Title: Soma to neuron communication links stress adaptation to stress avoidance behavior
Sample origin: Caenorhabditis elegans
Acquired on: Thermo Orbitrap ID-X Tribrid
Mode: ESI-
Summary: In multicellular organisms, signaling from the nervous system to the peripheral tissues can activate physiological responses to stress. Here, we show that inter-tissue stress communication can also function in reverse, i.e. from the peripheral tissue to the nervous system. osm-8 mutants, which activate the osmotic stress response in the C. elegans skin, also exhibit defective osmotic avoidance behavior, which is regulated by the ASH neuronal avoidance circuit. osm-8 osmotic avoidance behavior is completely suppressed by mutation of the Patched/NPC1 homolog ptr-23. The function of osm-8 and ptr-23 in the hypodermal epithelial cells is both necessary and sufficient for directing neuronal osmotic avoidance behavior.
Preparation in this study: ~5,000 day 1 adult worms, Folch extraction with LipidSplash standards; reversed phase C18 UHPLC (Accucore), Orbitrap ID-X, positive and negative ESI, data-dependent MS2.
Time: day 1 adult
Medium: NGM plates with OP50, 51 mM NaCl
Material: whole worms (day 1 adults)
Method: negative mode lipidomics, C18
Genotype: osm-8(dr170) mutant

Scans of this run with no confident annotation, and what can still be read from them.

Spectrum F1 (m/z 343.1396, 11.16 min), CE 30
TOP, over 70%:
59.014 [C2H3O2-]
MID, 10 to 30%:
87.009 [C3H3O3-] 96.006 113.061 [C6H9O2-]
Annotation?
Tentative composition C16H23O8-. Estimated probability 0.90. The spectrum may be mixed.

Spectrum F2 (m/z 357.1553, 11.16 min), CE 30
TOP, over 70%:
59.014 [C2H3O2-]
HIGH, 30 to 70%:
87.009 [C3H3O3-] 143.072 [C7H11O3-]
MID, 10 to 30%:
198.099 309.064
Which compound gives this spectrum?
Tentative composition C17H25O8-. Estimated probability 0.54. The spectrum may be mixed.

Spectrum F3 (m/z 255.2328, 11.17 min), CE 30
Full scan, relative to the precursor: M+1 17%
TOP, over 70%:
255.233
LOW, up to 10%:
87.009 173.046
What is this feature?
Tentative composition C16H31O2-. A better scan would help confirm this.

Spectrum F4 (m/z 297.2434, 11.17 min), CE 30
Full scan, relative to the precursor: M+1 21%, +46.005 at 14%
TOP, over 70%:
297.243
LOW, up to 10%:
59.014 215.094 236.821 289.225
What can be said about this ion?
Tentative composition C18H33O3-.

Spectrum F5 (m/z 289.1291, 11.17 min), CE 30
TOP, over 70%:
59.014 [C2H3O2-]
MID, 10 to 30%:
289.129 [C13H21O7- precursor]
LOW, up to 10%:
97.067 [C6H9O-] 108.933 165.902 204.974 230.093 263.977
Annotation?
Tentative composition C13H21O7-. Estimated probability 0.65. The spectrum may be mixed.

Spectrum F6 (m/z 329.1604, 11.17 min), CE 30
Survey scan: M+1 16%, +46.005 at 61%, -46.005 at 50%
TOP, over 70%:
59.014 [C2H3O2-] 329.160 [C16H25O7- precursor]
HIGH, 30 to 70%:
87.009 [C3H3O3-]
MID, 10 to 30%:
143.071 [C7H11O3-] 237.119 273.952
What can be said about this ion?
Tentative composition C16H25O7-. A better scan would help confirm this. Estimated probability 0.84.

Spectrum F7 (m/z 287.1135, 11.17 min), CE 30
TOP, over 70%:
59.014 [C2H3O2-]
MID, 10 to 30%:
227.974 287.115 [C13H19O7- precursor]
LOW, up to 10%:
78.110 99.046 [C5H7O2-] 132.093 141.892 203.973
What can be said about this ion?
Tentative composition C13H19O7-. Estimated probability 0.56. The spectrum may be mixed.

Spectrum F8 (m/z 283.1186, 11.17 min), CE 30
TOP, over 70%:
57.034 [C3H5O-] 83.050 [C5H7O-]
HIGH, 30 to 70%:
97.066 [C6H9O-] 119.910 239.203
Best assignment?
Tentative composition C14H19O6-. A better scan would help confirm this. Estimated probability 0.89. The spectrum may be mixed.

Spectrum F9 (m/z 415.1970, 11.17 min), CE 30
TOP, over 70%:
59.014 [C2H3O2-]
MID, 10 to 30%:
87.009 [C3H3O3-] 87.986 143.071 [C7H11O3-] 185.082 [C9H13O4-] 331.712 337.686 373.326
Which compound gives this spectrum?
Tentative composition C20H31O9-. Estimated probability 0.71. The spectrum may be mixed.

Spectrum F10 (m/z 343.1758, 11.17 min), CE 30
TOP, over 70%:
59.014 [C2H3O2-]
HIGH, 30 to 70%:
73.030 [C3H5O2-] 87.009 [C3H3O3-] 99.045 [C5H7O2-]
MID, 10 to 30%:
113.061 [C6H9O2-] 175.026 [C6H7O6-] 227.200 279.896
Identity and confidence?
Tentative composition C17H27O7-. Estimated probability 0.61. The spectrum may be mixed.

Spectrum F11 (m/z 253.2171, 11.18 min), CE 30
TOP, over 70%:
253.216 [C16H29O2- precursor]
HIGH, 30 to 70%:
209.154 [C13H21O2- (loss of C3H8)]
LOW, up to 10%:
208.078
Best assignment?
Likely formula C16H30O2 ([M-H]-, ion C16H29O2-). A better scan would help confirm this. Estimated probability 0.75. The spectrum may be mixed.

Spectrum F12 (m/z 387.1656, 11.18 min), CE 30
TOP, over 70%:
59.014 [C2H3O2-]
MID, 10 to 30%:
56.966 77.030 87.009 [C3H3O3-] 99.045 [C5H7O2-] 141.017 143.072 [C7H11O3-]
What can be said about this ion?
Tentative composition C18H27O9-. Estimated probability 0.57. The spectrum may be mixed.

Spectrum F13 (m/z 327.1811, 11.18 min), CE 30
TOP, over 70%:
59.014 [C2H3O2-]
HIGH, 30 to 70%:
113.061 [C6H9O2-] 175.223 228.806 309.244
Best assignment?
Tentative composition C17H27O6-. Estimated probability 0.89. The spectrum may be mixed.

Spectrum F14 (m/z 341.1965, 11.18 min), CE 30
TOP, over 70%:
59.014 [C2H3O2-]
MID, 10 to 30%:
187.182
What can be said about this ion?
Composition C18H29O6-; not identified further. A better scan would help confirm this. Estimated probability 0.96. The spectrum may be mixed.

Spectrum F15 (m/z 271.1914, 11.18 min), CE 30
TOP, over 70%:
271.192 [C15H27O4- precursor]
HIGH, 30 to 70%:
59.014 [C2H3O2-] 73.030 [C3H5O2-] 87.009 [C3H3O3-] 149.063 169.178 183.103 [C10H15O3- (loss of C5H12O)] 225.186 [C14H25O2- (loss of CH2O2)]
What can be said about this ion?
Composition C15H27O4-; not identified further. A better scan would help confirm this. Estimated probability 0.97. The spectrum may be mixed.

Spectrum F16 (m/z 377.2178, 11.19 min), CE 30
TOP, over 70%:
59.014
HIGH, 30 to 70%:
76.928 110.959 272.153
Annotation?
Composition C18H33O8-; not identified further. A better scan would help confirm this. Much of the strong signal is not assigned to this ion. The spectrum may be mixed.

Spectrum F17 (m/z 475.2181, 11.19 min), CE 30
TOP, over 70%:
59.014 [C2H3O2-]
HIGH, 30 to 70%:
56.025 97.066 [C6H9O-] 113.061 [C6H9O2-] 141.843 444.440
Best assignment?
Composition C22H35O11-; not identified further. A better scan would help confirm this. Estimated probability 0.95. The spectrum may be mixed.

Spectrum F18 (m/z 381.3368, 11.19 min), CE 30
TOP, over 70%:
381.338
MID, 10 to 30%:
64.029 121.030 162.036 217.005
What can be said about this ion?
Tentative composition C24H45O3-. A better scan would help confirm this. The spectrum may be mixed.

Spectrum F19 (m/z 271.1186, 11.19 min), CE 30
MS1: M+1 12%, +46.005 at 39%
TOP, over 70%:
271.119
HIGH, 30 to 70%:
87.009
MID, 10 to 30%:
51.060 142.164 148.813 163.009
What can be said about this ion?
Composition C13H19O6-; not identified further. A better scan would help confirm this.
